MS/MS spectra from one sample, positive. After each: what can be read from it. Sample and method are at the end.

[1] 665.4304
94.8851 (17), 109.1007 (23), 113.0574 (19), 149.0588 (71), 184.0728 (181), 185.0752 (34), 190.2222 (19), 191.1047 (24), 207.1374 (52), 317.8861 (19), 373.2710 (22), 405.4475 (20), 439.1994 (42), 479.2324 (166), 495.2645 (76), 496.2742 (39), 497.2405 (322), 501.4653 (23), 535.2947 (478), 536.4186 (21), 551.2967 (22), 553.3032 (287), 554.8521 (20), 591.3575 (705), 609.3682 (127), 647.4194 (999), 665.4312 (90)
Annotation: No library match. No confident formula. RT 47.7 min.

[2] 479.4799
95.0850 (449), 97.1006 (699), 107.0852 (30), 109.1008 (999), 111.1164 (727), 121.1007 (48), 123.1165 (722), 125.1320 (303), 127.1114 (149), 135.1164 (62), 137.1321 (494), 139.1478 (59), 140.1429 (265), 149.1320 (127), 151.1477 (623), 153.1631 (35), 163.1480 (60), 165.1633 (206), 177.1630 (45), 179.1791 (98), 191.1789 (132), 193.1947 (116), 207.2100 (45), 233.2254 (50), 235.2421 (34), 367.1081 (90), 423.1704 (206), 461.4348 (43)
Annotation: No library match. No confident formula. Fragments with one fitting formula: 165.1633 C12H21+, 163.1480 C12H19+, 151.1477 C11H19+, 149.1320 C11H17+, 140.1429 C9H18N+, 139.1478 C10H19+, 137.1321 C10H17+, 135.1164 C10H15+, 127.1114 C8H15O+, 125.1320 C9H17+, 123.1165 C9H15+, 111.1164 C8H15+, 109.1008 C8H13+, 97.1006 C7H13+, 95.0850 C7H11+. RT 48.1 min.

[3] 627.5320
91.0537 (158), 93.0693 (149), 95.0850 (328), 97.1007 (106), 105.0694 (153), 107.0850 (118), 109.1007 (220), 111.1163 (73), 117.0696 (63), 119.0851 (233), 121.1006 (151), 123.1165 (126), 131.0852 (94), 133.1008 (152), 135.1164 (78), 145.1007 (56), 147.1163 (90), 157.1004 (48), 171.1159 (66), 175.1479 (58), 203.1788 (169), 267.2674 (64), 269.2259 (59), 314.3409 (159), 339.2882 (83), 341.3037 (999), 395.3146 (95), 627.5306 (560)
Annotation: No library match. No confident formula. Fragments with one fitting formula: 171.1159 C13H15+, 147.1163 C11H15+, 145.1007 C11H13+, 135.1164 C10H15+, 133.1008 C10H13+, 131.0852 C10H11+, 123.1165 C9H15+, 121.1006 C9H13+, 119.0851 C9H11+, 117.0696 C9H9+, 111.1163 C8H15+, 109.1007 C8H13+, 107.0850 C8H11+, 105.0694 C8H9+, 97.1007 C7H13+, 95.0850 C7H11+, 93.0693 C7H9+, 91.0537 C7H7+. Possible markers: 91.0537 (benzyl or tropylium). RT 48.1 min.

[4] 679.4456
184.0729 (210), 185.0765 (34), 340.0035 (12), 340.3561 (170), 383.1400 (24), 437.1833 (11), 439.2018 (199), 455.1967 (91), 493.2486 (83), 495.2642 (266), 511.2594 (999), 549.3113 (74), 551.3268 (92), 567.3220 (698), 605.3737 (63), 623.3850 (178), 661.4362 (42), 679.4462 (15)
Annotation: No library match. No confident formula. RT 48.5 min.

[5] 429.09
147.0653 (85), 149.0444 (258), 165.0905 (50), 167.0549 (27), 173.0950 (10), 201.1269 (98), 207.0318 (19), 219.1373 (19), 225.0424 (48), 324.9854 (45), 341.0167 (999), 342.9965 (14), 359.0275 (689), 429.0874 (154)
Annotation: Likely siloxane background ion. Confidence 0.95. RT 49.2 min.

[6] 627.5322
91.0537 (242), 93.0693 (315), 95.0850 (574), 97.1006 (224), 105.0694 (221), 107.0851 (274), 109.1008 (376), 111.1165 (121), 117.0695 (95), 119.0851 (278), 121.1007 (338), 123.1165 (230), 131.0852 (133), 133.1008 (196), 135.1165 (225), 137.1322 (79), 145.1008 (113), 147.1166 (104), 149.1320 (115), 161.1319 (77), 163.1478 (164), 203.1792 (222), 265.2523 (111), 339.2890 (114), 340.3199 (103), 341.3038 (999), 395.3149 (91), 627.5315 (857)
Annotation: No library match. No confident formula. Fragments with one fitting formula: 163.1478 C12H19+, 161.1319 C12H17+, 149.1320 C11H17+, 147.1166 C11H15+, 145.1008 C11H13+, 137.1322 C10H17+, 135.1165 C10H15+, 133.1008 C10H13+, 131.0852 C10H11+, 123.1165 C9H15+, 121.1007 C9H13+, 119.0851 C9H11+, 117.0695 C9H9+, 111.1165 C8H15+, 109.1008 C8H13+, 107.0851 C8H11+, 105.0694 C8H9+, 97.1006 C7H13+, 95.0850 C7H11+, 93.0693 C7H9+, 91.0537 C7H7+. Possible markers: 91.0537 (benzyl or tropylium). RT 49.2 min.

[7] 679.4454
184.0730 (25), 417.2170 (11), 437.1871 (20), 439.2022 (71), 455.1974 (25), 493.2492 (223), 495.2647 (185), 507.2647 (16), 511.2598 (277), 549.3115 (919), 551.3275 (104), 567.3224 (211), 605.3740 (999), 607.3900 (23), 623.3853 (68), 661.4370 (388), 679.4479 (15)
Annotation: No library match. No confident formula. RT 49.6 min.

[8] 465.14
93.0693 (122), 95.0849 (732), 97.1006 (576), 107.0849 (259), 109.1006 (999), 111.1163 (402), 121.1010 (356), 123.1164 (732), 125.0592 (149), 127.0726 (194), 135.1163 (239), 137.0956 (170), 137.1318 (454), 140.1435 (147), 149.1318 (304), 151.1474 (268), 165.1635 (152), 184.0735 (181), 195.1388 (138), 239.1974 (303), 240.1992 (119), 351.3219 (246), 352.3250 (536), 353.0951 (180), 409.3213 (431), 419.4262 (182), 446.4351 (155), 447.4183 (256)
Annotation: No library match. No confident formula. Fragments with one fitting formula: 165.1635 C12H21+, 151.1474 C11H19+, 149.1318 C11H17+, 140.1435 C9H18N+, 137.1318 C10H17+, 137.0956 C9H13O+, 135.1163 C10H15+, 125.0592 C7H9O2+, 123.1164 C9H15+, 121.1010 C9H13+, 111.1163 C8H15+, 109.1006 C8H13+, 107.0849 C8H11+, 97.1006 C7H13+, 95.0849 C7H11+, 93.0693 C7H9+. RT 49.7 min.

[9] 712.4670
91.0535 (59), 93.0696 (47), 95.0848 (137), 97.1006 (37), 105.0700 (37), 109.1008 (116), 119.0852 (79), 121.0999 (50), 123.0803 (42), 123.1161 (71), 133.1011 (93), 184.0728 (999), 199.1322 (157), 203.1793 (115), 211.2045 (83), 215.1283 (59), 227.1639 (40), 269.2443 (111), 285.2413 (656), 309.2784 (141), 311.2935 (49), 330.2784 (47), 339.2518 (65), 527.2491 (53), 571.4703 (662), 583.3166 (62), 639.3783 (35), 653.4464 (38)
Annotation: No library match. No confident formula. Fragments with one fitting formula: 133.1011 C10H13+, 123.1161 C9H15+, 119.0852 C9H11+, 109.1008 C8H13+, 95.0848 C7H11+, 91.0535 C7H7+. RT 49.9 min.

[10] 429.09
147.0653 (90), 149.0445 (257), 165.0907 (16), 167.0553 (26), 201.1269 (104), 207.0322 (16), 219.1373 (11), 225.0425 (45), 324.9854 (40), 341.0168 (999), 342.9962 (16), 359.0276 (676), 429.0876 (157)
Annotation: Likely siloxane background ion. Confidence 0.95. RT 50.2 min.

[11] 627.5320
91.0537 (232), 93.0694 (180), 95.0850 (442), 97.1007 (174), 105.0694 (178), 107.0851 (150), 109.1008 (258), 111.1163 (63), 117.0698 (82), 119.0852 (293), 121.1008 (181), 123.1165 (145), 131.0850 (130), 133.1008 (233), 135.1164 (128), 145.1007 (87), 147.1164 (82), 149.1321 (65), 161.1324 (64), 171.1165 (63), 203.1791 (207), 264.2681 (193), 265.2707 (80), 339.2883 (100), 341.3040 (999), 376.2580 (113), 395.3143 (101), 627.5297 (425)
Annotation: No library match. No confident formula. Fragments with one fitting formula: 171.1165 C13H15+, 161.1324 C12H17+, 149.1321 C11H17+, 147.1164 C11H15+, 145.1007 C11H13+, 135.1164 C10H15+, 133.1008 C10H13+, 131.0850 C10H11+, 123.1165 C9H15+, 121.1008 C9H13+, 119.0852 C9H11+, 117.0698 C9H9+, 111.1163 C8H15+, 109.1008 C8H13+, 107.0851 C8H11+, 105.0694 C8H9+, 97.1007 C7H13+, 95.0850 C7H11+, 93.0694 C7H9+, 91.0537 C7H7+. Possible markers: 91.0537 (benzyl or tropylium). RT 50.3 min.

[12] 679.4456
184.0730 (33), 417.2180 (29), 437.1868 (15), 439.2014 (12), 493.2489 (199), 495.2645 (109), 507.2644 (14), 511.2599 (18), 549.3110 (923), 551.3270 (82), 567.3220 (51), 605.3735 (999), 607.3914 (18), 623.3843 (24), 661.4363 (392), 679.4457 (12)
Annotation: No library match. No confident formula. RT 50.6 min.

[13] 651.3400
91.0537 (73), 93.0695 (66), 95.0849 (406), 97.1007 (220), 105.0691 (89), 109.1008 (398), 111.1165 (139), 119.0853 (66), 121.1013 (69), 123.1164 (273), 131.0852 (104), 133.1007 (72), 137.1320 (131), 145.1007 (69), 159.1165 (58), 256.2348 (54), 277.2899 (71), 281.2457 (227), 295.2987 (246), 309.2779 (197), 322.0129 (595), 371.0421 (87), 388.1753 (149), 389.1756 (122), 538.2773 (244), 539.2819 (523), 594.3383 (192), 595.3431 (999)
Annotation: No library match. No confident formula. Fragments with one fitting formula: 159.1165 C12H15+, 145.1007 C11H13+, 137.1320 C10H17+, 133.1007 C10H13+, 131.0852 C10H11+, 123.1164 C9H15+, 121.1013 C9H13+, 119.0853 C9H11+, 111.1165 C8H15+, 109.1008 C8H13+, 105.0691 C8H9+, 97.1007 C7H13+, 95.0849 C7H11+, 93.0695 C7H9+, 91.0537 C7H7+. RT 51.1 min.

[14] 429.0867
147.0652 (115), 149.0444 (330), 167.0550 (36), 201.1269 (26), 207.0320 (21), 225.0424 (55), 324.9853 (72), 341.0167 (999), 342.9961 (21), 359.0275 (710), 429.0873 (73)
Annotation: Likely siloxane background ion. Confidence 0.95. RT 51.3 min.

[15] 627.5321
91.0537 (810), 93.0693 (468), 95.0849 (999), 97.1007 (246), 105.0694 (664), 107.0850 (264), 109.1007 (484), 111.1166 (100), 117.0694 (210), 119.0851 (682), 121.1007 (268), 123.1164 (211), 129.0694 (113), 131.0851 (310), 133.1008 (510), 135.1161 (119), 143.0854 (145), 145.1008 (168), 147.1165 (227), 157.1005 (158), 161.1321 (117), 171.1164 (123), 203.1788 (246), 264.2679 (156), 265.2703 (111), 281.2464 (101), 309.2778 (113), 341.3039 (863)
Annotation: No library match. No confident formula. Fragments with one fitting formula: 171.1164 C13H15+, 161.1321 C12H17+, 157.1005 C12H13+, 147.1165 C11H15+, 145.1008 C11H13+, 143.0854 C11H11+, 135.1161 C10H15+, 133.1008 C10H13+, 131.0851 C10H11+, 129.0694 C10H9+, 123.1164 C9H15+, 121.1007 C9H13+, 119.0851 C9H11+, 117.0694 C9H9+, 111.1166 C8H15+, 109.1007 C8H13+, 107.0850 C8H11+, 105.0694 C8H9+, 97.1007 C7H13+, 95.0849 C7H11+, 93.0693 C7H9+, 91.0537 C7H7+. Possible markers: 91.0537 (benzyl or tropylium). RT 51.4 min.

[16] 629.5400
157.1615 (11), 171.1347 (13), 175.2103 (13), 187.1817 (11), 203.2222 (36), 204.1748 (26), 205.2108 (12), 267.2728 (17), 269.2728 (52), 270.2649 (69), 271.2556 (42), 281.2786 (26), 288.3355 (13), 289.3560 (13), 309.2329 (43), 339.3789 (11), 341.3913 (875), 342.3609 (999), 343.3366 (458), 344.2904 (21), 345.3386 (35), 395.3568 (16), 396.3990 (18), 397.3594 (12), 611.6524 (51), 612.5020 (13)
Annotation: Best ion formula, uncertain: C41H71O4+. The selected precursor is its M+2 isotope peak. RT 51.6 min.

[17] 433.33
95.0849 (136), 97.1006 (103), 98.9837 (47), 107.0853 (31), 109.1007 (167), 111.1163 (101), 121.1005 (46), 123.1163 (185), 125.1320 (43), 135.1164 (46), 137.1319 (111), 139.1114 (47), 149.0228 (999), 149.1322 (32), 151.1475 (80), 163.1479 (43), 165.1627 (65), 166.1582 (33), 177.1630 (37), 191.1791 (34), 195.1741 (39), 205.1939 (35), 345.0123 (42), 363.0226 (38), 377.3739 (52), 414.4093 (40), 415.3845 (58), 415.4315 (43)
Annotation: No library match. No confident formula. Fragments with one fitting formula: 165.1627 C12H21+, 151.1475 C11H19+, 137.1319 C10H17+, 123.1163 C9H15+, 111.1163 C8H15+, 109.1007 C8H13+, 97.1006 C7H13+, 95.0849 C7H11+. RT 51.7 min.

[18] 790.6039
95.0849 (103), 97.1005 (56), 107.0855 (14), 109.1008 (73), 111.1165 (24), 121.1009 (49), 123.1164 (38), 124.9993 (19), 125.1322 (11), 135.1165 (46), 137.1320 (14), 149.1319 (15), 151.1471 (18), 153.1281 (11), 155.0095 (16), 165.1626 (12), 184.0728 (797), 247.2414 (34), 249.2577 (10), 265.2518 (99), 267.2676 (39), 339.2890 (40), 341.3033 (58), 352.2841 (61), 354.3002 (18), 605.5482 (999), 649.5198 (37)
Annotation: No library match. No confident formula. Fragments with one fitting formula: 109.1008 C8H13+, 97.1005 C7H13+, 95.0849 C7H11+. RT 52.1 min.

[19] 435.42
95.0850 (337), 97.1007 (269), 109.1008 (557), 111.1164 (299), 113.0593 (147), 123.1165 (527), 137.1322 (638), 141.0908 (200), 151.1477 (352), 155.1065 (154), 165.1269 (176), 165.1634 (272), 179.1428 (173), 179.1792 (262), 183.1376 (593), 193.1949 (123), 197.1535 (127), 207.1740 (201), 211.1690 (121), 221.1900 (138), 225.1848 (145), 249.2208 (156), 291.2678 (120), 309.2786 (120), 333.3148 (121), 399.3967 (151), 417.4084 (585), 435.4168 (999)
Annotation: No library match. No confident formula. Fragments with one fitting formula: 165.1634 C12H21+, 165.1269 C11H17O+, 155.1065 C9H15O2+, 151.1477 C11H19+, 141.0908 C8H13O2+, 137.1322 C10H17+, 123.1165 C9H15+, 113.0593 C6H9O2+, 111.1164 C8H15+, 109.1008 C8H13+, 97.1007 C7H13+, 95.0850 C7H11+. RT 52.4 min.

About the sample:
Source: Homo sapiens
Mass spectrometer: LTQ Orbitrap Velos
Preparation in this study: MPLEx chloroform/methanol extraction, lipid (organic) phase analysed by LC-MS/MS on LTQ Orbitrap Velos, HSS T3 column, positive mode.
Sample metadata: method: lipidomics, positive mode, HSS T3 column, LTQ Orbitrap Velos; time: 12 h; material: primary human microvascular endothelial cells; treatment: icMERS-CoV infection; extract: MPLEx chloroform phase (lipids)
Study: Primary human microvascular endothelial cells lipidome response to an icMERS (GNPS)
